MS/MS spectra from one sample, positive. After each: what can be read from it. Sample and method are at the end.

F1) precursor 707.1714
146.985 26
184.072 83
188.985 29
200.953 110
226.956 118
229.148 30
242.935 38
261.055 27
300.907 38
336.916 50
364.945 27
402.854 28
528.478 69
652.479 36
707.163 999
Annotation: Reads as siloxane background ion. A better scan would help confirm this. Estimated probability 0.93. Retention time: 512 s.

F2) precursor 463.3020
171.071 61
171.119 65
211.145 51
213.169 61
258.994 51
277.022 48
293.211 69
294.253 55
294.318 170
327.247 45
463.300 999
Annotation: Composition C25H44NaO6+; not identified further. This ion alone may not settle the call. Retention time: 390 s.

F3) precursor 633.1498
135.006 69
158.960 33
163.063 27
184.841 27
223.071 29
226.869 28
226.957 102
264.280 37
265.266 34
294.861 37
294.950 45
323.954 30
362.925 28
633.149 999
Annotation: Reads as siloxane background ion. A better scan would help confirm this. Estimated probability 0.93. Retention time: 487 s.

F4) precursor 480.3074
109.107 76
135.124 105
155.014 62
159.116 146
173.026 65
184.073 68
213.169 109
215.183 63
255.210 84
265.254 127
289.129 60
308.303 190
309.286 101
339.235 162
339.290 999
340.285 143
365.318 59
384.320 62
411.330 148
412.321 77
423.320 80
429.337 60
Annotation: Ion formula probably C23H47NO7P+. Estimated probability 0.89. Retention time: 359 s.
Fragment ions: 365.318 C20H46O3P+; 340.285 C20H38NO3+; 339.290 C21H39O3+; 265.254 C18H33O+; 255.210 C19H27+; 184.073 C5H15NO4P+; 159.116 C12H15+

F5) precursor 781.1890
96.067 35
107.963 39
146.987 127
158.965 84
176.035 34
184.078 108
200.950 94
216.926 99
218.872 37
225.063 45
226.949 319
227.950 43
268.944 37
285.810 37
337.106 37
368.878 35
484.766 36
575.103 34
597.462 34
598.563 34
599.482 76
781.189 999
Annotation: Reads as siloxane background ion. A better scan would help confirm this. Estimated probability 0.93. Retention time: 535 s.

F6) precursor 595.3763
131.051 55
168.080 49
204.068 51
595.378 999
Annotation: Composition C31H56NaO9+; not identified further. This ion alone may not settle the call. Retention time: 389 s.

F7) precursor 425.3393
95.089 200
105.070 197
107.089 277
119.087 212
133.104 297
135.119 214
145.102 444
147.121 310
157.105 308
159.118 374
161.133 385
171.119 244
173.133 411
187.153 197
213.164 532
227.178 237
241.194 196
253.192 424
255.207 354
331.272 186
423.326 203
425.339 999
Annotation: Ion formula probably C29H45O2+. A better scan would help confirm this. Retention time: 369 s.

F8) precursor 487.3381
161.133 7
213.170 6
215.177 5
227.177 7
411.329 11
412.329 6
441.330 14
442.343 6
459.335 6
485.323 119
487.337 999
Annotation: Ion formula probably C28H48NaO5+. Retention time: 354 s.

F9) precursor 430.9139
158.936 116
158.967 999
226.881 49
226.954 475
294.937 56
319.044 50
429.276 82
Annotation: Reads as salt cluster ion (C6O6F9Na4+). Estimated probability 0.95. Retention time: 561 s.

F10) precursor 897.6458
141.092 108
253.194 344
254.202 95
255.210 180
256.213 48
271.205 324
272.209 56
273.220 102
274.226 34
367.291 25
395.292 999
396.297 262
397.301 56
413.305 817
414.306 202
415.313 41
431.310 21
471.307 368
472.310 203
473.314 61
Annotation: Ion formula probably C54H89O10+. Estimated probability 0.61. Retention time: 337 s.
Candidates for C27H44O5 [2M+H]+, with the chance of each: 0.08 CC1CCC(C(C)C2CCC3C4C(O)CC5CC(O)CCC5(C)C4CC(O)C23C)OC1=O; 0.07 CC(=CCCC(C)C1CCC2C3C(O)CC4CC(O)CCC4(C)C3CC(O)C12C)C(=O)O; 0.85 something else
Fragment ions: 413.305 C27H41O3+; 395.292 C27H39O2+; 273.220 C19H29O+; 271.205 C19H27O+; 255.210 C19H27+; 253.194 C19H25+

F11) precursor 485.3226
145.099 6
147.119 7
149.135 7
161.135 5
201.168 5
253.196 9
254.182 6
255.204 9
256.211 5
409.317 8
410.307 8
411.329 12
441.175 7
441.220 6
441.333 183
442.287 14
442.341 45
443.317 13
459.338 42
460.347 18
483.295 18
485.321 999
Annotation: Ion formula probably C28H46NaO5+. Estimated probability 0.70. Retention time: 349 s.
Fragment ions: 485.321 C28H46NaO5+ (precursor); 443.317 C28H43O4+ (H3NaO lost); 441.333 C27H46NaO3+ (CO2 lost); 411.329 C28H43O2+ (H3NaO3 lost); 253.196 C19H25+

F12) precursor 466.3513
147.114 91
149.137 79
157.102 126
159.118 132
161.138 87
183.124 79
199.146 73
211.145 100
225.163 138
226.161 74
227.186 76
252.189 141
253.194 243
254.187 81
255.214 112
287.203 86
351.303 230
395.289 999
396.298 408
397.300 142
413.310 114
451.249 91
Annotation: C27H48NO5+; most likely C27H44O5 as [M+NH4]+. No structure assigned. A better scan would help confirm this. Estimated probability 0.76. Retention time: 340 s.
Candidates for C27H44O5 [M+NH4]+, with the chance of each: 0.08 CC(CCC(O)C(C)C(=O)O)C1CCC2C3C(O)C=C4CC(O)CCC4(C)C3CCC12C; 0.04 CC(=CCCC(C)C1CCC2C3C(O)CC4CC(O)CCC4(C)C3CC(O)C12C)C(=O)O; 0.88 something else
Fragment ions: 351.303 C26H39+; 253.194 C19H25+; 225.163 C17H21+; 159.118 C12H15+; 157.102 C12H13+

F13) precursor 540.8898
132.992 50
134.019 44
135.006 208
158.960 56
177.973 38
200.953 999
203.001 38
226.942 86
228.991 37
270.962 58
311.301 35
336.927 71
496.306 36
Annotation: Reads as inorganic or metal-containing ion. Estimated probability 0.80. Retention time: 558 s.

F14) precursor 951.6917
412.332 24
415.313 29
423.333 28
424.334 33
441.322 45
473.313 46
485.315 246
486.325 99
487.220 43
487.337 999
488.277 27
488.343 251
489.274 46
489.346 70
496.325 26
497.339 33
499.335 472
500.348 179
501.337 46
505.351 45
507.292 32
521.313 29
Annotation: C56H96NaO10+; most likely C28H48O5 as [2M+Na]+. No structure assigned. This ion alone may not settle the call. Estimated probability 0.85. Retention time: 355 s.

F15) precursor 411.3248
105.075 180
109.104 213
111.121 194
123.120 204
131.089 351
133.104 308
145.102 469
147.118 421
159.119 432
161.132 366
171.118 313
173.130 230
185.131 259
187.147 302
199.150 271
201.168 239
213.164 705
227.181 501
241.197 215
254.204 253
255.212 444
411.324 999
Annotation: Ion formula probably C28H43O2+. Retention time: 363 s.

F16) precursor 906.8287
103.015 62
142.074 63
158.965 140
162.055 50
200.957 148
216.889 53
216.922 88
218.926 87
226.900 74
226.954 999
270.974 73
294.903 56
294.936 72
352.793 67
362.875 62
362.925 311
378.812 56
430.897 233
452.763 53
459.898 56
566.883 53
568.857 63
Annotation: Reads as salt cluster ion (C13H13O26Na14+). A better scan would help confirm this. Estimated probability 0.88. Retention time: 557 s.

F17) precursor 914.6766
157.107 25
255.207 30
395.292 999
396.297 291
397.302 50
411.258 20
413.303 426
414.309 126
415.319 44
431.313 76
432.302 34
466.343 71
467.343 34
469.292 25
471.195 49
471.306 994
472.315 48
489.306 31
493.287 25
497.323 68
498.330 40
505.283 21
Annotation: C54H92NO10+; most likely C27H44O5 as [2M+NH4]+. No structure assigned. This ion alone may not settle the call. Estimated probability 0.86. Retention time: 340 s.
Fragment ions: 498.330 C23H48NO10+; 472.315 C21H46NO10+; 431.313 C27H43O4+; 415.319 C27H43O3+; 413.303 C27H41O3+; 395.292 C27H39O2+

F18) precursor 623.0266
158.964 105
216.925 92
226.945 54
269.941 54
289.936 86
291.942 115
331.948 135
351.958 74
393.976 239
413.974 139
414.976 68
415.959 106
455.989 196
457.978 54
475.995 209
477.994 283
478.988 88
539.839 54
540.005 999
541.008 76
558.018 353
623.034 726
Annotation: Reads as inorganic or metal-containing ion. A better scan would help confirm this. Estimated probability 0.78. Retention time: 533 s.

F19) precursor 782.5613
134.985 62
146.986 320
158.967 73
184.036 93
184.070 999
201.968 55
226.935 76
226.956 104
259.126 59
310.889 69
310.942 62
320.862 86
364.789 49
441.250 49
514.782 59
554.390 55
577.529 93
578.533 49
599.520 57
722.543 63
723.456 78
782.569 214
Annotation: Composition C42H82NNaO8P+; not identified further. A better scan would help confirm this. Estimated probability 0.97. Retention time: 517 s.
Fragment ions: 782.569 C42H82NNaO8P+ (precursor); 722.543 C40H78NNaO6P+ (C2H4O2 lost); 578.533 C40H68NO+; 554.390 C29H58NNaO5P+; 134.985 C3H4O4P+

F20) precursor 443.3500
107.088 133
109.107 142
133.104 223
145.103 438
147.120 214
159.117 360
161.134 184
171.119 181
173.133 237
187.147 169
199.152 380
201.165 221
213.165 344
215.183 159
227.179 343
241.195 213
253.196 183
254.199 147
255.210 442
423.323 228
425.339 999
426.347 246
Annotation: C29H47O3+; most likely C29H50O5 as [M+H-2H2O]+. No structure assigned. Estimated probability 0.86. Retention time: 363 s.
Fragment ions: 425.339 C29H45O2+ (H2O lost); 255.210 C19H27+; 253.196 C19H25+; 241.195 C18H25+; 227.179 C17H23+; 213.165 C16H21+; 201.165 C15H21+; 187.147 C14H19+; 173.133 C13H17+; 161.134 C12H17+; 159.117 C12H15+

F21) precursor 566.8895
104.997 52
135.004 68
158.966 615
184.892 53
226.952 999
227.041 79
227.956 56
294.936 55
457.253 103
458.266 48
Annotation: Reads as inorganic or metal-containing ion. Estimated probability 0.80. Retention time: 561 s.

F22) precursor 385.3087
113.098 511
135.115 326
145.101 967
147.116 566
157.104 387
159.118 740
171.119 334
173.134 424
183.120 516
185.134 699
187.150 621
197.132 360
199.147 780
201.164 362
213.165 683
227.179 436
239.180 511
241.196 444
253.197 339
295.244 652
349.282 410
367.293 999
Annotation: Composition C26H41O2+; not identified further. Estimated probability 0.99. Retention time: 346 s.
Fragment ions: 295.244 C22H31+ (C4H10O2 lost); 253.197 C19H25+; 241.196 C18H25+; 239.180 C18H23+; 227.179 C17H23+; 213.165 C16H21+; 201.164 C15H21+; 199.147 C15H19+; 197.132 C15H17+; 187.150 C14H19+; 185.134 C14H17+; 159.118 C12H15+; 147.116 C11H15+; 145.101 C11H13+; 135.115 C10H15+

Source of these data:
Source given for the study: animalia
Mass spectrometer: maXis
Preparation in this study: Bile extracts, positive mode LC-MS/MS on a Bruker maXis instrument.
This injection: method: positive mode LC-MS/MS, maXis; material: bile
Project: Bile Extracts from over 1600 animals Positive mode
Tags: Bile Acids, Animals, Bile Salts
